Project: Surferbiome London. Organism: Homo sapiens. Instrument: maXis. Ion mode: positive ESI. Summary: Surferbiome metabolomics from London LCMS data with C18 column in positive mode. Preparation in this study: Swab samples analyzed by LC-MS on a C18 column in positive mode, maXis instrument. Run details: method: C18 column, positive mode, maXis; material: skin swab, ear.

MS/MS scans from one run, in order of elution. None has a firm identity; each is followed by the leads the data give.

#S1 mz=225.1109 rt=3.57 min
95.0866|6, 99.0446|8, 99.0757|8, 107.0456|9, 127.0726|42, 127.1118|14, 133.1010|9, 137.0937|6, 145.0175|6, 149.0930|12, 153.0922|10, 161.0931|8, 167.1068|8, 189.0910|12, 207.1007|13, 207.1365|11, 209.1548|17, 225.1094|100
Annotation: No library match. No confident formula. Precursor loses CH2O2 + H2O to 161.0931. By mass alone: 167.1068 C10H15O2+, 133.1010 C10H13+, 127.1118 C8H15O+, 99.0446 C5H7O2+.

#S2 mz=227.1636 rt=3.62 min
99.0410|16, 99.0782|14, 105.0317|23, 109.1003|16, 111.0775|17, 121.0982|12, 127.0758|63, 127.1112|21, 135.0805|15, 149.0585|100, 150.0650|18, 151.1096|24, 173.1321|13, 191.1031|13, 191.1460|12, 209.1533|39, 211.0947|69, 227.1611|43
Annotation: Tentative composition C13H23O3+. This scan alone may not settle the call. Some main peaks are unassigned, so the spectrum may be mixed.

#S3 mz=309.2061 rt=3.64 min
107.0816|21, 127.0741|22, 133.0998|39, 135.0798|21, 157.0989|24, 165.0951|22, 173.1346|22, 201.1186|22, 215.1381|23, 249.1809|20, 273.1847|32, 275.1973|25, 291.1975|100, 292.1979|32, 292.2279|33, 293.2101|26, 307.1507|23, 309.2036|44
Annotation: Tentative composition C18H29O4+. Some main peaks are unassigned, so the spectrum may be mixed.

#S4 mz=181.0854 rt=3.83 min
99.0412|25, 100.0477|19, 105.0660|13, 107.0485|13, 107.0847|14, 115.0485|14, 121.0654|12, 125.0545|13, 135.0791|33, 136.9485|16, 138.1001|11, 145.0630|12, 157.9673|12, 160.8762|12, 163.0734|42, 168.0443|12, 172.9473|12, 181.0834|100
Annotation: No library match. No confident formula. Precursor loses H2O to 163.0734, 2 H2O to 145.0630, CH2O2 to 135.0791, C2H2O3 to 107.0847. By mass alone: 107.0847 C8H11+.

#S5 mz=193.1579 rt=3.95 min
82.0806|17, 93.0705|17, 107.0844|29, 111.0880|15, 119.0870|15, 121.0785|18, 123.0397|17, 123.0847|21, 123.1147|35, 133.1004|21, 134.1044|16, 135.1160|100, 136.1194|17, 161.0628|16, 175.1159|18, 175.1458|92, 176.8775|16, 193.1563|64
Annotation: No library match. No confident formula. Precursor loses H2O to 175.1458. By mass alone: 135.1160 C10H15+, 133.1004 C10H13+, 107.0844 C8H11+.

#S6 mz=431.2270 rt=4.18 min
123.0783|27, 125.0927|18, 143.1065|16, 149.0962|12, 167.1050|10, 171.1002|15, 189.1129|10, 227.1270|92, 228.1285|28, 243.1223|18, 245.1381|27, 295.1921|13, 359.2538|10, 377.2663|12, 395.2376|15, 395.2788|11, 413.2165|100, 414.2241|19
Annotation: Ion C21H35O9+, likely [M+H]+ of C21H34O9; structure open.
Assigned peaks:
- 143.1065 C8H15O2+
- 149.0962 C10H13O+
- 167.1050 C10H15O2+
- 171.1002 C9H15O3+
- 227.1270 C12H19O4+
- 243.1223 C12H19O5+ loss of C9H16O4
- 245.1381 C12H21O5+ loss of C9H14O4
- 413.2165 C21H33O8+ loss of H2O
- 414.2241 C21H34O8+•

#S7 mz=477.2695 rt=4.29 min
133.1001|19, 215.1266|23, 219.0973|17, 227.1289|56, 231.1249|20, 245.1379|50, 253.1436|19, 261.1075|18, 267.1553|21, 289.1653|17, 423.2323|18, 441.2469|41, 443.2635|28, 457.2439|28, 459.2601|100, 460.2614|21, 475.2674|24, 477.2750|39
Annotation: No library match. Tentative formulas, best first: C24H37N4O6+ (score 0.16, explains 87%). Precursor loses 2 H2O to 441.2469. By mass alone: 133.1001 C10H13+.

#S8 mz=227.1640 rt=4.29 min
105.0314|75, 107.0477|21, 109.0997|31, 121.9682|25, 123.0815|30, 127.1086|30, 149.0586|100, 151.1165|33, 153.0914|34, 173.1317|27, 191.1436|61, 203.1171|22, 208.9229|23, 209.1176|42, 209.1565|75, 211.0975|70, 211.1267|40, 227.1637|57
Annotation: Tentative composition C13H23O3+. Some main peaks are unassigned, so the spectrum may be mixed.

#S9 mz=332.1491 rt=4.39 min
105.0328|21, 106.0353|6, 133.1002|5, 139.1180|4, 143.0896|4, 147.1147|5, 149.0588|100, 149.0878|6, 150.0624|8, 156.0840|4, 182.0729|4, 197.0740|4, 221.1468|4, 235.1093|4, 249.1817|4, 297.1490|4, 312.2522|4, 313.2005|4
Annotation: Tentative composition C18H22NO5+.
Assigned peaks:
- 105.0328 C7H5O+
- 133.1002 C10H13+ loss of C8H9NO5
- 149.0588 C9H9O2+ loss of C9H13NO3

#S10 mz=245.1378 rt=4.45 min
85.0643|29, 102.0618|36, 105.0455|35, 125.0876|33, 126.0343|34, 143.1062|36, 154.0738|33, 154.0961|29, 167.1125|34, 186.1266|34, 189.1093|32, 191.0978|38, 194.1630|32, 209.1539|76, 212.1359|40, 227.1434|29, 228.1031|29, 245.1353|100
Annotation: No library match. No confident formula. Precursor loses C3H9NO2 to 154.0738. By mass alone: 154.0961 C7H12N3O+.

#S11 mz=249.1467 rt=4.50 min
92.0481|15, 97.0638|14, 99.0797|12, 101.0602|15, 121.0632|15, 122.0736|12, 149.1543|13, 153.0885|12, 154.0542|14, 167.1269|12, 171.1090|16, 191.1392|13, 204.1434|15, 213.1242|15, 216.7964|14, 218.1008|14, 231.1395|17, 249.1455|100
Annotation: Tentative composition C13H22NaO3+. Another ion of the same compound would help confirm this.

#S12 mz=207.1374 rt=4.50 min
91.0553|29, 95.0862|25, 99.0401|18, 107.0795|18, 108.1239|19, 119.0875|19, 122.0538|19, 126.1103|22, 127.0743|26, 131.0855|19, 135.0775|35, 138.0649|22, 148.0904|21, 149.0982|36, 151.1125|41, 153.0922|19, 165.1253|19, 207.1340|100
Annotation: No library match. No confident formula. Precursor loses C2H2O to 165.1253. By mass alone: 131.0855 C10H11+.

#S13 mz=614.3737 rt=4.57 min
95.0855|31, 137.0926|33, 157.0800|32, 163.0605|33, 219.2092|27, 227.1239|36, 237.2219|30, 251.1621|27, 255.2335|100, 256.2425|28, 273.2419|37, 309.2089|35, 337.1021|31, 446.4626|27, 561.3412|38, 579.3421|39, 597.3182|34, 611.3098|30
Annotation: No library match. No confident formula. By mass alone: 95.0855 C7H11+.

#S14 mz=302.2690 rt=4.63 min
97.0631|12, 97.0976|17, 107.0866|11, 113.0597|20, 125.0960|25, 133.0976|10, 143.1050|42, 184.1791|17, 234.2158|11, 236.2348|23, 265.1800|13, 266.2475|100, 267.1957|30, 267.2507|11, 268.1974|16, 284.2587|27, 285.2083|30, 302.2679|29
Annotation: Tentative composition C17H36NO3+.

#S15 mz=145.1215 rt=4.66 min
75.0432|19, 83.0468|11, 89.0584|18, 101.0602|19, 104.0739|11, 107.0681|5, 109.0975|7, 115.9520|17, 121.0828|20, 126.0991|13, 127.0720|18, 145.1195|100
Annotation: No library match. No confident formula. Precursor loses C4H8 to 89.0584. By mass alone: 101.0602 C5H9O2+, 89.0584 C4H9O2+, 75.0432 C3H7O2+. Possible markers: 89.0584 (polyethylene glycol unit).

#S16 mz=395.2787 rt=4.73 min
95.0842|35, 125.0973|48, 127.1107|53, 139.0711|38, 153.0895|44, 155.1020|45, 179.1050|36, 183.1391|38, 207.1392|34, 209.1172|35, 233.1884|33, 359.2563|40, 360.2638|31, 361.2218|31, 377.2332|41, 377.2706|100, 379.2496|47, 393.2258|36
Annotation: Tentative composition C23H39O5+. This scan alone may not settle the call.

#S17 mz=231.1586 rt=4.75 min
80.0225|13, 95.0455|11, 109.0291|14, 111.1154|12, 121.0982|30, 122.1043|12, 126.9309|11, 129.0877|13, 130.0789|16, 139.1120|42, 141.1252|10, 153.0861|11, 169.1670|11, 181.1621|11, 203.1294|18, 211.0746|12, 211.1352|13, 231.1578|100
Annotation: Tentative composition C12H23O4+.

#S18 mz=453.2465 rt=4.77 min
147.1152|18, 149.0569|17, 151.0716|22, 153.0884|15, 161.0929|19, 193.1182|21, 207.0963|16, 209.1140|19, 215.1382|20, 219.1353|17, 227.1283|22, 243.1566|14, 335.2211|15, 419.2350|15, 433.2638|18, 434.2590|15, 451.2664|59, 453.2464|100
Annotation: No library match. No confident formula.

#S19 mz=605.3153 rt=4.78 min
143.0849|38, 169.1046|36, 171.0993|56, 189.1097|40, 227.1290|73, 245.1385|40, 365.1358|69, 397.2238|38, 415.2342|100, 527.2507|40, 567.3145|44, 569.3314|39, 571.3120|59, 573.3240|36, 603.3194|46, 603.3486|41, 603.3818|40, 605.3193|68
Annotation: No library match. No confident formula. By mass alone: 143.0849 C11H11+.

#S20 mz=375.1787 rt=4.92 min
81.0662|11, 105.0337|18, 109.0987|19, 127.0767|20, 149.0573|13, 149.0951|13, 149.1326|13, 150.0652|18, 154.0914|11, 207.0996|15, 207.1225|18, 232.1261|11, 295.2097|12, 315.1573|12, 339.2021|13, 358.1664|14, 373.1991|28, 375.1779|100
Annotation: Tentative composition C19H28NaO6+. Another ion of the same compound would help confirm this.
Assigned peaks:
- 105.0337 C7H5O+
- 149.0573 C7H10NaO2+
- 149.0951 C10H13O+
- 149.1326 C11H17+
- 207.1225 C9H19O5+ loss of C10H9NaO
- 375.1779 C19H28NaO6+ precursor

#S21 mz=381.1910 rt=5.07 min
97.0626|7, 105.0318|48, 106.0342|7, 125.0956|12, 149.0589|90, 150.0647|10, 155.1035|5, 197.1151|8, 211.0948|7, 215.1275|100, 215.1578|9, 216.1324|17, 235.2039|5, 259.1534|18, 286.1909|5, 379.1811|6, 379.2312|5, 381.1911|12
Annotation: Tentative composition C20H29O7+. Another ion of the same compound would help confirm this.
Assigned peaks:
- 125.0956 C8H13O+
- 149.0589 C9H9O2+
- 211.0948 C11H15O4+ loss of C9H14O3
- 215.1275 C11H19O4+ loss of C9H10O3
- 235.2039 C16H27O+ loss of C4H2O6
- 259.1534 C13H23O5+ loss of C7H6O2
- 381.1911 C20H29O7+ precursor

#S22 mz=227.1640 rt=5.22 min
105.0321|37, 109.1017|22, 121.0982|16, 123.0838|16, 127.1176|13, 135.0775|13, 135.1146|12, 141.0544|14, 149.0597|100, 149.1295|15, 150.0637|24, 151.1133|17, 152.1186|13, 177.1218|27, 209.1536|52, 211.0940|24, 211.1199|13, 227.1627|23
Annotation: Tentative composition C13H23O3+. Some main peaks are unassigned, so the spectrum may be mixed.

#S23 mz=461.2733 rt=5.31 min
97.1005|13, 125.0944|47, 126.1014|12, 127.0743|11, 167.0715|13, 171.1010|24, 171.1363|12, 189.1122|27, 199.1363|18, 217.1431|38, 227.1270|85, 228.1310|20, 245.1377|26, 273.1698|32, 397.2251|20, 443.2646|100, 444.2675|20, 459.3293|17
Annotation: Tentative composition C23H41O9+.
Assigned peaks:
- 97.1005 C7H13+
- 127.0743 C7H11O2+
- 171.1010 C9H15O3+
- 171.1363 C10H19O2+
- 189.1122 C9H17O4+
- 217.1431 C11H21O4+
- 227.1270 C12H19O4+
- 245.1377 C12H21O5+
- 273.1698 C14H25O5+ loss of C9H16O4
- 443.2646 C23H39O8+ loss of H2O

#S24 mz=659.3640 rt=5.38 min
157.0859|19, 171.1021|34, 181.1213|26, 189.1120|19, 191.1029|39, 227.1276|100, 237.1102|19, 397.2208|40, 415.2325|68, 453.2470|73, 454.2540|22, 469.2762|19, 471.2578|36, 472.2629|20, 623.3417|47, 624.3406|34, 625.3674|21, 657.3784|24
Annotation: Tentative composition C33H55O13+. This scan alone may not settle the call.
Assigned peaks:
- 157.0859 C8H13O3+
- 181.1213 C11H17O2+
- 189.1120 C9H17O4+
- 227.1276 C12H19O4+
- 237.1102 C13H17O4+
- 397.2208 C21H33O7+
- 415.2325 C21H35O8+
- 453.2470 C24H37O8+
- 454.2540 C24H38O8+•
- 469.2762 C25H41O8+ loss of C8H14O5
- 471.2578 C24H39O9+ loss of C9H16O4
- 472.2629 C24H40O9+•
- 623.3417 C33H51O11+ loss of 2 H2O

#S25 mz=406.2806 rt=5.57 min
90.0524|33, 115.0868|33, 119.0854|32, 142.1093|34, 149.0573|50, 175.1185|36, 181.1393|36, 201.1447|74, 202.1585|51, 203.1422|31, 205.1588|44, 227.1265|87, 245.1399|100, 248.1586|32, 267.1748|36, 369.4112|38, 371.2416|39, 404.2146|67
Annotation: Ion formula C20H40NO7+; adduct and structure open. This scan alone may not settle the call. Some main peaks are unassigned, so the spectrum may be mixed.
